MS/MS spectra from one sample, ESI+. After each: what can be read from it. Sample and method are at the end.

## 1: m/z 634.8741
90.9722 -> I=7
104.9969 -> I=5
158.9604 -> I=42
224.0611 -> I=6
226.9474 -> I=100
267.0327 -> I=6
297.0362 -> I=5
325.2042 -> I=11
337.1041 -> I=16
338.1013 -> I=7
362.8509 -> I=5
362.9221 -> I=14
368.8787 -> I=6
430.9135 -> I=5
Likely inorganic or metal-containing ion. This scan alone may not settle the call. RT = 13.3 min

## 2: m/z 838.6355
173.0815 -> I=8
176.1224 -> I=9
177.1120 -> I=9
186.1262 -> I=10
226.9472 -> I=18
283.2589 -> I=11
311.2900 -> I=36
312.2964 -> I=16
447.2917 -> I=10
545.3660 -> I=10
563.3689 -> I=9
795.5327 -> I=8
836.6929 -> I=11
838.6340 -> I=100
Best ion formula, uncertain: C46H89NNaO10+. Another ion of the same compound would help confirm this. RT = 12.6 min

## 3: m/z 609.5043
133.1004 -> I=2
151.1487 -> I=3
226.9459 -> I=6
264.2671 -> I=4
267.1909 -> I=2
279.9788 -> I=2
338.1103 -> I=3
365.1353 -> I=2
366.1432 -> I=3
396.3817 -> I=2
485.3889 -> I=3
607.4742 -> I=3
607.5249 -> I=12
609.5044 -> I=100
Best ion formula, uncertain: C37H69O6+. This scan alone may not settle the call. RT = 12.6 min

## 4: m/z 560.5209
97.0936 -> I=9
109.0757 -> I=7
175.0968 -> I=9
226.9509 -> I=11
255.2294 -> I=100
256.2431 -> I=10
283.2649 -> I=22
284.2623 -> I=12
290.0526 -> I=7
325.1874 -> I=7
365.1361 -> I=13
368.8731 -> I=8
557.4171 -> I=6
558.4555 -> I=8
Best ion formula, uncertain: C33H70NO5+. This scan alone may not settle the call. RT = 12.8 min

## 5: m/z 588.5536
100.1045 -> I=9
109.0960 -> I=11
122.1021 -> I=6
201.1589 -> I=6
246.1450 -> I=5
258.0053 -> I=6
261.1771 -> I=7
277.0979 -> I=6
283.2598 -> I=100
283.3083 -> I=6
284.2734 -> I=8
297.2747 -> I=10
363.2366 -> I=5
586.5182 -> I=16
Best ion formula, uncertain: C35H74NO5+. This scan alone may not settle the call. Much of the strong signal is not assigned to this ion. RT = 13.0 min

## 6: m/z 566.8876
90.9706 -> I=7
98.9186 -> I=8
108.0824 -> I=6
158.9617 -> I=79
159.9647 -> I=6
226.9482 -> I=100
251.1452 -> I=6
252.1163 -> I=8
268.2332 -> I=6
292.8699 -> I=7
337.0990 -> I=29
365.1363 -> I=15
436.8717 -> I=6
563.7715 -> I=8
Likely salt cluster ion: C8O8F12Na5+. RT = 13.3 min

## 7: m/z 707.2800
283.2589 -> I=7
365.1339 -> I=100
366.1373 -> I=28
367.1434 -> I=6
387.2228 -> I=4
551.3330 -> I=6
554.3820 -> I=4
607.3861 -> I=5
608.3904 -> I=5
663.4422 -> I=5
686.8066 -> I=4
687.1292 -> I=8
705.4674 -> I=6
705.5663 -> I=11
Best ion formula, uncertain: C40H44NaO10+. RT = 12.7 min.
Peaks:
365.1339 = C20H22NaO5+

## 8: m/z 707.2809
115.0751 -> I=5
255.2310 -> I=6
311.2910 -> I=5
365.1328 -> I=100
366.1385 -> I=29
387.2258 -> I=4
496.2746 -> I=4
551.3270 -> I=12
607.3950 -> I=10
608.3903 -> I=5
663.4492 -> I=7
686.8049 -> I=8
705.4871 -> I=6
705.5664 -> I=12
Best ion formula, uncertain: C40H44NaO10+. RT = 12.7 min.
Peaks:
115.0751 = C6H11O2+
255.2310 = C16H31O2+
365.1328 = C29H17+

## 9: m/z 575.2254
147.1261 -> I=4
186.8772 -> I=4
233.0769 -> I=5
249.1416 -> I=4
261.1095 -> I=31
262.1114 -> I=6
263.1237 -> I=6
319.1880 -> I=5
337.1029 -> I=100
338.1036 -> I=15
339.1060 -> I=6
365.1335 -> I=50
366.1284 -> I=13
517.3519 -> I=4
Best ion formula, uncertain: C31H36NaO9+. RT = 13.2 min.
Peaks:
233.0769 = C11H14NaO4+
261.1095 = C13H18NaO4+
263.1237 = C13H20NaO4+
337.1029 = C18H18NaO5+
365.1335 = C20H22NaO5+

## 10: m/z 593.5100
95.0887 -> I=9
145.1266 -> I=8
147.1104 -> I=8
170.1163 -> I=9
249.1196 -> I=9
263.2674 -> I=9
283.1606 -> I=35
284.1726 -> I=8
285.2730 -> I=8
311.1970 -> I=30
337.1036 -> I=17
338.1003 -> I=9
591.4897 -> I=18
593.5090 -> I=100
Best ion formula, uncertain: C35H70NaO5+. Another ion of the same compound would help confirm this. RT = 12.8 min

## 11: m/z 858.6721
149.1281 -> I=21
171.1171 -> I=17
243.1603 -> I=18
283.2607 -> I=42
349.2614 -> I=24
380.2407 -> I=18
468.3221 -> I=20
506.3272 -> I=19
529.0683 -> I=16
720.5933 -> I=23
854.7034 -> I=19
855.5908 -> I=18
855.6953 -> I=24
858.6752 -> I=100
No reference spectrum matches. No formula scored well. Fragments with one fitting formula: 171.1171 C13H15+, 149.1281 C6H17N2O2+. RT = 13.0 min

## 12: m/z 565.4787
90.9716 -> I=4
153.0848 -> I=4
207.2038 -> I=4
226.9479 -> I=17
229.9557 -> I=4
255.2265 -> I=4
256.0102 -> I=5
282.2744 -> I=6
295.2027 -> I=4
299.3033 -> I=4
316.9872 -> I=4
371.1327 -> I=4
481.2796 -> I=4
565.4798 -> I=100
Best ion formula, uncertain: C33H66NaO5+. Another ion of the same compound would help confirm this. RT = 12.9 min

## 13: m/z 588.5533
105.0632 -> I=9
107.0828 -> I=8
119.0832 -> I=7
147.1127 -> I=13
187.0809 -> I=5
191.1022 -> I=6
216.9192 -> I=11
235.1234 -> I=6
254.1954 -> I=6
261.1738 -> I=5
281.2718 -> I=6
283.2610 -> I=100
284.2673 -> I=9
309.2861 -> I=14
C35H74NO5+; most likely C35H70O5 as [M+NH4]+. No structure assigned. This scan alone may not settle the call. RT = 12.8 min.
Ranked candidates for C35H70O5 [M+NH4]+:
42% 2-[2-(2-tridecoxyethoxy)ethoxy]ethyl hexadecanoate, CCCCCCCCCCCCCCCC(=O)OCCOCCOCCOCCCCCCCCCCCCC
58% not listed
Peaks:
283.2610 = C18H35O2+

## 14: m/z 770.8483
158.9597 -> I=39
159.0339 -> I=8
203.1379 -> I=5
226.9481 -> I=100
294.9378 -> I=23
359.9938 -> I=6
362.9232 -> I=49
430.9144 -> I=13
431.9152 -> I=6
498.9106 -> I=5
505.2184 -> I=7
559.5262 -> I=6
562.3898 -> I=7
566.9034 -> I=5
Likely salt cluster ion: C11H7O18F6Na10+. RT = 13.3 min

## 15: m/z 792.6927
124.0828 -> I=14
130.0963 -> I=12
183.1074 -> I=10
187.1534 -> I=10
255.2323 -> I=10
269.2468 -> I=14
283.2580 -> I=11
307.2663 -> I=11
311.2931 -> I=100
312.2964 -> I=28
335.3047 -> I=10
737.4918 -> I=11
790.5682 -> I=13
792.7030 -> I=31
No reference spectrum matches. No formula scored well. Fragments with one fitting formula: 130.0963 C5H12N3O+. RT = 12.6 min

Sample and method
Organism: Homo sapiens
Acquired on: maXis
Study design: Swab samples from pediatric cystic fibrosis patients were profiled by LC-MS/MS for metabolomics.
Clinical group: pediatric cystic fibrosis
Method: maXis LC-MS/MS
Dataset: Pediatric CF samples
Tags: Cystic fibrosis, pediatric
